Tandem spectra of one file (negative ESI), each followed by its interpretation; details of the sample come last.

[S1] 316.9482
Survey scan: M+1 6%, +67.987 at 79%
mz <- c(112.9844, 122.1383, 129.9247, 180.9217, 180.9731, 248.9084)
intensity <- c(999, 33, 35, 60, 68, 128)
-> Likely inorganic or metal-containing ion. Estimated probability 0.80. RT = 23.8 min Energy setting: 25.

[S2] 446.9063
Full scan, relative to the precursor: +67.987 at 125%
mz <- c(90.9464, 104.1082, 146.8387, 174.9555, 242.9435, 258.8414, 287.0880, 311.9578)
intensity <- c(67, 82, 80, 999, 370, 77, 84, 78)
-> Likely inorganic or metal-containing ion. Estimated probability 0.65. RT = 23.8 min Energy setting: 25.

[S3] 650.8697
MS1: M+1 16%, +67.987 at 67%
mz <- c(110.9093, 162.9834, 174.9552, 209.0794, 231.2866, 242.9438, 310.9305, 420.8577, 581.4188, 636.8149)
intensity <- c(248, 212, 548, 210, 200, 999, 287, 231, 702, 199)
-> Likely inorganic or metal-containing ion. Estimated probability 0.65. RT = 23.8 min Energy setting: 25.

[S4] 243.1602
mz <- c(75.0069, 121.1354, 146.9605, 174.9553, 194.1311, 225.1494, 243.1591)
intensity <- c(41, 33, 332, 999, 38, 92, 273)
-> Best ion formula, uncertain: C13H23O4-. Some main peaks are unassigned, so the spectrum may be mixed. The spectrum may be mixed. RT = 23.9 min Energy setting: 25.

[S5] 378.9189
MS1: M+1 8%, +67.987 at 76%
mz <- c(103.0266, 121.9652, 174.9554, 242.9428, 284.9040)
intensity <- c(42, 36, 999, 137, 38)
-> Likely inorganic or metal-containing ion. Estimated probability 0.65. RT = 23.9 min Energy setting: 25.

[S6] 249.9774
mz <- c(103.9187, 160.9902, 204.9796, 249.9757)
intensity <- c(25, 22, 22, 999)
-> Likely inorganic or metal-containing ion. A better scan would help confirm this. Estimated probability 0.78. RT = 23.9 min Energy setting: 25.

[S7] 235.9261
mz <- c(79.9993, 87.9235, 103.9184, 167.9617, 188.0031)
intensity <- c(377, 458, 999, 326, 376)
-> Likely inorganic or metal-containing ion. Estimated probability 0.65. RT = 23.9 min Energy setting: 25.

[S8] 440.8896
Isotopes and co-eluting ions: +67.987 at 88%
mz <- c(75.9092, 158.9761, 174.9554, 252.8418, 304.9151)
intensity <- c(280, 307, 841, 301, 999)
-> Likely inorganic or metal-containing ion. Estimated probability 0.65. RT = 23.9 min Energy setting: 25.

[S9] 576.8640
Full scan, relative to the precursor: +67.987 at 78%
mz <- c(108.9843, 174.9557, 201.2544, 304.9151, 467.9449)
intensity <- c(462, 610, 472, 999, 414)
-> Likely inorganic or metal-containing ion. Estimated probability 0.65. RT = 23.9 min Energy setting: 25.

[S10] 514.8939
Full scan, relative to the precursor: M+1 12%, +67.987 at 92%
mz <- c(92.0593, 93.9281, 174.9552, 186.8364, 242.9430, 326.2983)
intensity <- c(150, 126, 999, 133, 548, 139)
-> Likely inorganic or metal-containing ion. Estimated probability 0.65. RT = 23.9 min Energy setting: 25.

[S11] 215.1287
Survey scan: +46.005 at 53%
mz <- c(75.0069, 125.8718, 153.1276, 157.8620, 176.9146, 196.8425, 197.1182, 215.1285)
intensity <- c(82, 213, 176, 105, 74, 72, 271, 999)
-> The ion is C11H19O4-. A better scan would help confirm this. RT = 23.9 min Energy setting: 25.

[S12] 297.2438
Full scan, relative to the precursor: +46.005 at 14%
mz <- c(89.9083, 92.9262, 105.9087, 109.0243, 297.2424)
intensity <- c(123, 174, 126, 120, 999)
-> Best ion formula, uncertain: C18H33O3-. RT = 23.9 min Energy setting: 25.

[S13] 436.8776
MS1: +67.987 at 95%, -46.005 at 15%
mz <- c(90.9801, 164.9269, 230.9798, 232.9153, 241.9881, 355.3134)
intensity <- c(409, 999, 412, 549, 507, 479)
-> Likely inorganic or metal-containing ion. Estimated probability 0.65. RT = 23.9 min Energy setting: 25.

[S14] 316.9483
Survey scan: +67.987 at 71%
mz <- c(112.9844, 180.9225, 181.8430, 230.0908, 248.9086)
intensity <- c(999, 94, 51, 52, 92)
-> Likely inorganic or metal-containing ion. Estimated probability 0.80. RT = 23.9 min Energy setting: 25.

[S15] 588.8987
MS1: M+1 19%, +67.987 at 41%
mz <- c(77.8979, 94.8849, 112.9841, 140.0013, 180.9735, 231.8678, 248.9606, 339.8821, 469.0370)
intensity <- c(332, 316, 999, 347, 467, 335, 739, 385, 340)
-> Likely inorganic or metal-containing ion. Estimated probability 0.65. RT = 23.9 min Energy setting: 25.

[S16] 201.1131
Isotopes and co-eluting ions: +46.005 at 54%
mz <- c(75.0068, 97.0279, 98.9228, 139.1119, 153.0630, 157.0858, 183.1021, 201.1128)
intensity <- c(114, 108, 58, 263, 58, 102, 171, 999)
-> Best ion formula, uncertain: C10H17O4-. RT = 23.9 min Energy setting: 25.

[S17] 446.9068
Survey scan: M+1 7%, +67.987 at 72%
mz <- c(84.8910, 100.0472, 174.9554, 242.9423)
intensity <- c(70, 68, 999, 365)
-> Likely inorganic or metal-containing ion. Estimated probability 0.65. RT = 24.0 min Energy setting: 25.

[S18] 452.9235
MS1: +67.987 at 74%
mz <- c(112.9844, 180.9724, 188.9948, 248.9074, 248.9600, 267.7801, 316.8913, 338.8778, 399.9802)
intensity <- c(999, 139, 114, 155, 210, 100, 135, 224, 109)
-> Likely inorganic or metal-containing ion. Estimated probability 0.80. RT = 24.0 min Energy setting: 25.

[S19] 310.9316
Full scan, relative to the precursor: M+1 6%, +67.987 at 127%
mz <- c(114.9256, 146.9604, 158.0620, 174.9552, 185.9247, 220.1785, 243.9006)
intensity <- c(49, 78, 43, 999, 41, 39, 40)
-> Likely inorganic or metal-containing ion. Estimated probability 0.65. RT = 24.0 min Energy setting: 25.

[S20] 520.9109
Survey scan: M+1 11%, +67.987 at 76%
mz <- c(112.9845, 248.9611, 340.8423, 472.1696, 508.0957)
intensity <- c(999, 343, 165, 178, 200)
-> Likely inorganic or metal-containing ion. Estimated probability 0.65. RT = 24.0 min Energy setting: 25.

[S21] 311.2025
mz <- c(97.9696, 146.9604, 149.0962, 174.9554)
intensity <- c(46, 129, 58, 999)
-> Best ion formula, uncertain: C21H27O2-. Some main peaks are unassigned, so the spectrum may be mixed. The spectrum may be mixed. RT = 24.0 min Energy setting: 25.

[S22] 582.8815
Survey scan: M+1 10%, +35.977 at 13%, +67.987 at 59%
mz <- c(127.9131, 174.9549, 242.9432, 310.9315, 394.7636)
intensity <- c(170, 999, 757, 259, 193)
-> Likely inorganic or metal-containing ion. Estimated probability 0.65. RT = 24.0 min Energy setting: 25.

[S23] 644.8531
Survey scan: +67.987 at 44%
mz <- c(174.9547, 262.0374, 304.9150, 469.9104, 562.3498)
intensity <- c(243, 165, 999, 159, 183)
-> Likely inorganic or metal-containing ion. Estimated probability 0.65. RT = 24.0 min Energy setting: 25.

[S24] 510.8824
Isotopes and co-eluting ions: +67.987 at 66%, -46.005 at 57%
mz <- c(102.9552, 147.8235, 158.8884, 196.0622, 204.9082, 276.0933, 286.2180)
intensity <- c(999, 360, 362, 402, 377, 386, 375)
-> Likely inorganic or metal-containing ion. Estimated probability 0.65. RT = 24.0 min Energy setting: 25.

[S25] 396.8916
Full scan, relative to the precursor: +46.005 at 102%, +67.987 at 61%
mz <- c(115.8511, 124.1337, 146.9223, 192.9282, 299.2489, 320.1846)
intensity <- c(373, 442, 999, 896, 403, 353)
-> Likely inorganic or metal-containing ion. A better scan would help confirm this. Estimated probability 0.78. RT = 24.0 min Energy setting: 25.

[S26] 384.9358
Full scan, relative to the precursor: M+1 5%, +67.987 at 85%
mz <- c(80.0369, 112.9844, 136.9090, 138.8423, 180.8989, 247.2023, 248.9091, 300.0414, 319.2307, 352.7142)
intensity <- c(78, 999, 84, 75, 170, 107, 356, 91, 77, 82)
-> Likely inorganic or metal-containing ion. A better scan would help confirm this. Estimated probability 0.78. RT = 24.0 min Energy setting: 25.

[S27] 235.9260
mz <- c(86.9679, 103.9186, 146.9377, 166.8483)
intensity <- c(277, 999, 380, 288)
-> Likely inorganic or metal-containing ion. Estimated probability 0.65. RT = 24.0 min Energy setting: 25.

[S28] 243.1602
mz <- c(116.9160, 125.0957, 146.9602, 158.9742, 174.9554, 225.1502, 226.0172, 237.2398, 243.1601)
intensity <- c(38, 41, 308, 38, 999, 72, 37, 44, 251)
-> Best ion formula, uncertain: C13H23O4-. Some main peaks are unassigned, so the spectrum may be mixed. The spectrum may be mixed. RT = 24.0 min Energy setting: 25.

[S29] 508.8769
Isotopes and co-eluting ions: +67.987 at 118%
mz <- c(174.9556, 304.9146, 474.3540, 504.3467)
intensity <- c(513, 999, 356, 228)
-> Likely inorganic or metal-containing ion. Estimated probability 0.65. RT = 24.0 min Energy setting: 25.

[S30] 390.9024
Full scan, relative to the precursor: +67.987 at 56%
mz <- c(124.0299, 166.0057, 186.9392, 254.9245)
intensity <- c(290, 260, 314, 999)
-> Reads as salt cluster ion (C2H7N2O13Na2K2-). A better scan would help confirm this. Estimated probability 0.95. RT = 24.0 min Energy setting: 25.

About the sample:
Species: Homo sapiens
MS platform: Thermo Q Exactive Orbitrap
Sample metadata: blank injection
Material: renal cancer cells
Strain: RCC4
Extract: methanol-chloroform lipid extraction
Genotype: control shRNA (shNC)
Method: negative ion mode
Medium: DMEM with 10% fetal bovine serum
Project: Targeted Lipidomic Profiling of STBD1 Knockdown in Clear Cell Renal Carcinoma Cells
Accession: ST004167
